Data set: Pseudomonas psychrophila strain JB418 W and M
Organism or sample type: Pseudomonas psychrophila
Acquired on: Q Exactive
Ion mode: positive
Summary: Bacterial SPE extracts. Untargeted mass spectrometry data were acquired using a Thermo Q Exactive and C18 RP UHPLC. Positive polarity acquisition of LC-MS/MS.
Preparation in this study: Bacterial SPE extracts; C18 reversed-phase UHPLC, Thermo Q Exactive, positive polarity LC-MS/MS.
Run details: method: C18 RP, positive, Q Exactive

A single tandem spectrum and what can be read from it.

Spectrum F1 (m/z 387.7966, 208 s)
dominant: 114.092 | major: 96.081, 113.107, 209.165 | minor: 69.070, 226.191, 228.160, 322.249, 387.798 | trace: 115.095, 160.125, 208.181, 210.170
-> Fragments with one fitting formula: 114.092 C6H12NO+, 113.107 C6H13N2+, 96.081 C6H10N+, 69.070 C5H9+.
